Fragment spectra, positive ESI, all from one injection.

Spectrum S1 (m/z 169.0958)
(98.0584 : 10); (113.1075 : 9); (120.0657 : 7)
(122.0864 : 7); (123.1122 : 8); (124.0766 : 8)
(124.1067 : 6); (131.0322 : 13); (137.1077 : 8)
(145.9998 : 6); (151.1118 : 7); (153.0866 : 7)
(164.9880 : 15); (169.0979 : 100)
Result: Best ion formula, uncertain: C8H13N2O2+. This scan alone may not settle the call. It comes off at 4.7 min.

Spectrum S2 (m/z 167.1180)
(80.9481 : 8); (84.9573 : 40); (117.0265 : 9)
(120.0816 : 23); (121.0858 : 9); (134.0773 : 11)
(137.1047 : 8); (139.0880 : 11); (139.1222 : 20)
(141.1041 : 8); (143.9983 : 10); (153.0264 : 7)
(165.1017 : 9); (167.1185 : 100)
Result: Neutral losses: CO to 139.1222. It comes off at 4.8 min.

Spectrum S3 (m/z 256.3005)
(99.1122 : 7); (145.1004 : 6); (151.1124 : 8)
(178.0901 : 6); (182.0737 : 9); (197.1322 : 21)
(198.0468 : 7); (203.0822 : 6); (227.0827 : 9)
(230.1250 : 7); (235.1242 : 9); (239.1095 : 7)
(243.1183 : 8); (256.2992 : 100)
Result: No annotation. It comes off at 4.8 min.

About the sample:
Organism: Escherichia coli
Acquired on: maXis 4G
Extract: solid-phase extraction, methanol eluate
Medium: tryptic soy broth
Material: culture supernatant
Dataset: AMG Bloom Attack
Tags: bacteria, cultures, bloom
